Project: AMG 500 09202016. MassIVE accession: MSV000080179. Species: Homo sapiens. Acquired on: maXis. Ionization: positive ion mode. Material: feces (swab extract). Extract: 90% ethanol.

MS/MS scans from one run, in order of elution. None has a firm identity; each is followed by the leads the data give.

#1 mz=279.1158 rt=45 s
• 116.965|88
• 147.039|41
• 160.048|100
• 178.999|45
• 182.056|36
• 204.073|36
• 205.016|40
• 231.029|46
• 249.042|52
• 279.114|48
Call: Unassigned.

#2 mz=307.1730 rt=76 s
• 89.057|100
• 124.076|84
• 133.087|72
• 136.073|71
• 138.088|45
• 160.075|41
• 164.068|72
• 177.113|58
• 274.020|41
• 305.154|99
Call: No annotation.

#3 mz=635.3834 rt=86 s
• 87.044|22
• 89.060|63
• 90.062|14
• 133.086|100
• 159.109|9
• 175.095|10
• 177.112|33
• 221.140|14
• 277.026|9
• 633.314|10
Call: [M+H]+ of C28H58O15, probably HO-PEG14-OH, OCCOCCOCCOCCOCCOCCOCCOCCOCCOCCOCCOCCOCCOCCO.
Structure candidates for C28H58O15 [M+H]+, most likely first: HO-PEG14-OH, OCCOCCOCCOCCOCCOCCOCCOCCOCCOCCOCCOCCOCCOCCO, p=0.85; none of these, p=0.15
Annotated peaks: 177.112: C8H17O4+ (piece *CCOCCOCCOCCO); 133.086: C6H13O3+ (piece *CCOCCOCCO); 89.060: C4H9O2+ (piece *CCOCCO); 87.044: C4H7O2+

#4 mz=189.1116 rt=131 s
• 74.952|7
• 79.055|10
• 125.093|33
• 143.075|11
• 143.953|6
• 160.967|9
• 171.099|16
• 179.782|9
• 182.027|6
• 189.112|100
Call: Ion formula probably C9H17O4+. A better scan would help confirm this.

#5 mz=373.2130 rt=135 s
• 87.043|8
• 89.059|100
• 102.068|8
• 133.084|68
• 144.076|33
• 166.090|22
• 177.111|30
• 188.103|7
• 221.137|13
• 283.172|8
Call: Reads as magnesium adduct ion (MgC11H33N4O8+).

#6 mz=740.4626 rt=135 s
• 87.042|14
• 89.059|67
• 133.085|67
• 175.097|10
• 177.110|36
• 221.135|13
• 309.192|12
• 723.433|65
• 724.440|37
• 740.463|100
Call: Tentatively HO-PEG16-OH, OCCOCCOCCOCCOCCOCCOCCOCCOCCOCCOCCOCCOCCOCCOCCOCCO (C32H66O17, [M+NH4]+).

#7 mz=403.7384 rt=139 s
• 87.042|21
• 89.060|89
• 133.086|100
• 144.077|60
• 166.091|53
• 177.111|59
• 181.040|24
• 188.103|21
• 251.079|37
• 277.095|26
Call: Small ions: 133.086 C6H13O3+, 89.060 C4H9O2+. Commonly read as 133.086 (polyethylene glycol unit), 89.060 (polyethylene glycol unit), though other structures fit.

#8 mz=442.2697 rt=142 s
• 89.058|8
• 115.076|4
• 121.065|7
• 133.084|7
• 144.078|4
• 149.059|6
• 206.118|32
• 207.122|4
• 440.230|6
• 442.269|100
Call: Ion formula probably C25H36N3O4+.
Structure candidates for C25H35N3O4 [M+H]+, most likely first: COC(=O)c1ccc(CN(C)CCN(C)CCN(C)Cc2ccc(C(=O)OC)cc2)cc1, p=0.15; none of these, p=0.85
Annotated peaks: 442.269: precursor; 206.118: C12H16NO2+; 149.059: C9H9O2+; 121.065: C8H9O+; 115.076: C6H11O2+

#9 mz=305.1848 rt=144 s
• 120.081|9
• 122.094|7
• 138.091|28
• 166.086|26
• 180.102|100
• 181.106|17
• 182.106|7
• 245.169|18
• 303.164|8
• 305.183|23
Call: Ion formula probably C17H25N2O3+. A better scan would help confirm this.
Annotated peaks: 305.183: precursor; 180.102: C10H14NO2+; 166.086: C9H12NO2+; 138.091: C8H12NO+; 120.081: C8H10N+

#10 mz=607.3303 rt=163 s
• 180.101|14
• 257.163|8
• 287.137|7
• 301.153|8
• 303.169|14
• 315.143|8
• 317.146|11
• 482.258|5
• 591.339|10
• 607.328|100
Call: Ion formula probably C27H52NaO13+. Another ion of the same compound would help confirm this.

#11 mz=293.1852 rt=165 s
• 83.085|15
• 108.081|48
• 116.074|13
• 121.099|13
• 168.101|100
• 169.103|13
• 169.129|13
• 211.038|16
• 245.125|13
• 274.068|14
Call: Ion formula probably C16H25N2O3+. A better scan would help confirm this.
Annotated peaks: 168.101: C9H14NO2+; 108.081: C7H10N+; 83.085: C6H11+

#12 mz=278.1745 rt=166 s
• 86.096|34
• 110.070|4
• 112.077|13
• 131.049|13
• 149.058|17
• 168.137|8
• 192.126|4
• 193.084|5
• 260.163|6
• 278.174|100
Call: Likely formula C16H23NO3 ([M+H]+, ion C16H24NO3+).

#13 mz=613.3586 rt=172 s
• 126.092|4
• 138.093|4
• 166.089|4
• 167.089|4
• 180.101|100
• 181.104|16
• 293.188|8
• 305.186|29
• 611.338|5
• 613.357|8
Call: Ion formula probably C33H49N4O7+.
Annotated peaks: 613.357: precursor; 305.186: C17H25N2O3+; 180.101: C10H14NO2+; 126.092: C7H12NO+

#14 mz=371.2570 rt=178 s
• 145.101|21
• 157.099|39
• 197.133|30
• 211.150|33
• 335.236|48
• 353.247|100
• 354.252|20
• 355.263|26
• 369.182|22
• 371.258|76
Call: Likely formula C24H38O5 ([M+H-2H2O]+, ion C24H35O3+).

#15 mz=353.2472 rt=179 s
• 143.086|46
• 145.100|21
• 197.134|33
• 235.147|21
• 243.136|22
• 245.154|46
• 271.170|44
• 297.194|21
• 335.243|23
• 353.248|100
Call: Composition C24H33O2+; not identified further. May be an in-source fragment.
